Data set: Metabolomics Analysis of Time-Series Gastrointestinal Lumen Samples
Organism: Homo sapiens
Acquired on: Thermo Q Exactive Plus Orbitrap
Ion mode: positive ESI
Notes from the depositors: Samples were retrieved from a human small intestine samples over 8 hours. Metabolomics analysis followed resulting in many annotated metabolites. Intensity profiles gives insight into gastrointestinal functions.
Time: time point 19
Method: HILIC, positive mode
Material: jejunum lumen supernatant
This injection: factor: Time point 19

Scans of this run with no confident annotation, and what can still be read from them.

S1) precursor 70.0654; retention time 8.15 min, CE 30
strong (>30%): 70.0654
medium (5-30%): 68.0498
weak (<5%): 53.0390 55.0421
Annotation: The ion is C4H8N+.

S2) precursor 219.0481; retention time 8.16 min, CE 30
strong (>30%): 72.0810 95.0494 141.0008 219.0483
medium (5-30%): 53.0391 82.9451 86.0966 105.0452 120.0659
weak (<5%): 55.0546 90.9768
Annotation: Neutral losses: C6H6 to 141.0008. Small ions: 95.0494 C6H7O+, 53.0391 C4H5+. No formula scored well. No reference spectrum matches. The spectrum may be mixed.

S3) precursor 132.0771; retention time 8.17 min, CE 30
strong (>30%): 90.0552 [C3H8NO2+ (loss of CH2N2)] 132.0771 [precursor]
weak (<5%): 87.0556 114.0666
Annotation: Likely Creatine, CN(CC(=O)O)C(=N)N (C4H9N3O2, [M+H]+).
Structure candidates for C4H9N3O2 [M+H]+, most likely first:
- Creatine, CN(CC(=O)O)C(=N)N: 0.86
- none of these: 0.14

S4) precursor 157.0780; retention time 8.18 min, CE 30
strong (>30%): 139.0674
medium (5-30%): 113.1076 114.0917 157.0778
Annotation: Neutral losses: H2O to 139.0674. No formula scored well. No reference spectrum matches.

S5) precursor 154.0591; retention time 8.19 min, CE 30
strong (>30%): 136.0486 [C4H7N3NaO+ (loss of H2O)]
medium (5-30%): 154.0587 [precursor]
Annotation: Likely Creatine, CN(CC(=O)O)C(=N)N (C4H9N3O2, [M+Na]+). Likely class: Carboxylic acids and derivatives.
Structure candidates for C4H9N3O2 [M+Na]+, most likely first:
- Creatine, CN(CC(=O)O)C(=N)N: 0.74
- 2-carbamimidamidopropanoic acid, CC(NC(=N)N)C(=O)O: 0.05
- none of these: 0.21

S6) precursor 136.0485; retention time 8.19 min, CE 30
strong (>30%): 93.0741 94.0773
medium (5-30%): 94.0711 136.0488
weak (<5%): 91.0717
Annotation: The ion is C4H7N3NaO+. This ion alone may not settle the call. Much of the strong signal is not assigned to this ion. The spectrum may be mixed.

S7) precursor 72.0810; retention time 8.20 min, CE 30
strong (>30%): 72.0810 [precursor]
medium (5-30%): 55.0547 [C4H7+ (loss of NH3)] 57.0577
weak (<5%): 53.0390
Annotation: The ion is C4H10N+.

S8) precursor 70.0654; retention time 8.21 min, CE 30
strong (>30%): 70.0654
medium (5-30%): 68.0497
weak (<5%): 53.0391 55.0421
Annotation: The ion is C4H8N+.

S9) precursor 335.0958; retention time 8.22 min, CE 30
strong (>30%): 335.0957 [precursor]
medium (5-30%): 317.0858 [C11H18NaO9+ (loss of H2O)]
weak (<5%): 203.0531 [C6H12NaO6+]
Annotation: The ion is C11H20NaO10+.
Structure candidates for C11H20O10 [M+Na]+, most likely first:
- Vicianose, OC1COC(OCC2OC(O)C(O)C(O)C2O)C(O)C1O: 0.14
- sambubiose, OCC1OC(O)C(OC2OCC(O)C(O)C2O)C(O)C1O: 0.14
- OCC1OC(O)(CO)C(OC2OCC(O)C(O)C2O)C1O: 0.10
- Arabino-galactose, OCC1OC(O)C(O)C(OC2OCC(O)C(O)C2O)C1O: 0.05
- beta-Gal-(1->3)-Ara, OCC1OC(OC2C(O)COC(O)C2O)C(O)C(O)C1O: 0.04
- none of these: 0.53

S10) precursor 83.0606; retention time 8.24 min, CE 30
strong (>30%): 83.0606 [precursor]
weak (<5%): 55.0547 56.0499 [C3H6N+ (loss of HCN)]
Annotation: The ion is C4H7N2+. Possibly formed in the source.

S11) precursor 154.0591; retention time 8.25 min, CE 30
strong (>30%): 136.0486 [C4H7N3NaO+ (loss of H2O)]
medium (5-30%): 111.0921
weak (<5%): 52.7099 60.2675 66.4032 102.2384
Annotation: The ion is C4H9N3NaO2+.
Structure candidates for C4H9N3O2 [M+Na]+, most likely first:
- Creatine, CN(CC(=O)O)C(=N)N: 0.16
- none of these: 0.84

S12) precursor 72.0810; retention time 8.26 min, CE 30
strong (>30%): 72.0810 [precursor]
medium (5-30%): 55.0546 [C4H7+ (loss of NH3)] 57.0577
weak (<5%): 53.0390 56.0497
Annotation: The ion is C4H10N+. Possibly formed in the source.

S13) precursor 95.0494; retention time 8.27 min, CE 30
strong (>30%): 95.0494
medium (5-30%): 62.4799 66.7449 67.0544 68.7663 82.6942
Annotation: The ion is C6H7O+. This scan alone may not settle the call.

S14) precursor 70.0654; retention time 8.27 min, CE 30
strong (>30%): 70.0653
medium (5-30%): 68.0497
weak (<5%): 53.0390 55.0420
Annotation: The ion is C4H8N+.

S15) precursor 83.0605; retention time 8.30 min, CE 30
strong (>30%): 83.0606 [precursor]
weak (<5%): 55.0547 56.0498 [C3H6N+ (loss of HCN)]
Annotation: Likely formula C4H6N2 ([M+H]+, ion C4H7N2+).
Structure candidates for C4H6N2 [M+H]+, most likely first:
- Fomepizole, Cc1cn[nH]c1: 0.19
- 4-methylimidazole, Cc1cnc[nH]1: 0.05
- N-methylpyrazole, Cn1cccn1: 0.04
- 5-methyl-1H-pyrazole, Cc1ccn[nH]1: 0.03
- 1-Methylimidazole, Cn1ccnc1: 0.03
- none of these: 0.66

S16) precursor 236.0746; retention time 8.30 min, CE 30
strong (>30%): 219.0482 [C12H11O2S+ (loss of NH3)]
medium (5-30%): 74.2440 103.7414 141.0007 [C6H5O2S+ (loss of C6H9N)] 154.7331
weak (<5%): 53.4872 55.8433 62.9034 91.4412
Annotation: Tentative composition C12H14NO2S+.

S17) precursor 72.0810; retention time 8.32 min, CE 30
strong (>30%): 72.0810 [precursor]
medium (5-30%): 55.0546 [C4H7+ (loss of NH3)] 57.0577
weak (<5%): 53.0391 56.0498
Annotation: Likely formula C4H9N ([M+H]+, ion C4H10N+).
Structure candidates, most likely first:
- Pyrrolidine, C1CCNC1 as [M+H]+: 0.25
- 1-amino-2-methylpropan-2-ol, CC(C)(O)CN as [M+H-H2O]+: 0.05
- none of these: 0.70

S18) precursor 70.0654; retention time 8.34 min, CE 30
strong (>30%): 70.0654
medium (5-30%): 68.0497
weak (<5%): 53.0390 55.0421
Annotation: The ion is C4H8N+.

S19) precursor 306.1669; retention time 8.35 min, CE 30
strong (>30%): 173.1291 [C8H17N2O2+]
medium (5-30%): 60.0448 [C2H6NO+] 86.0966 [C5H12N+] 87.0555 [C3H7N2O+] 201.1243 [C9H17N2O3+] 288.1572
Annotation: Likely formula C12H23N3O6 ([M+H]+, ion C12H24N3O6+).
Structure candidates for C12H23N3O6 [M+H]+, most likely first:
- Ser-Leu-Ser, CC(C)CC(NC(=O)C(N)CO)C(=O)NC(CO)C(=O)O: 0.16
- Ser-Ile-Ser, CCC(C)C(NC(=O)C(N)CO)C(=O)NC(CO)C(=O)O: 0.04
- none of these: 0.80
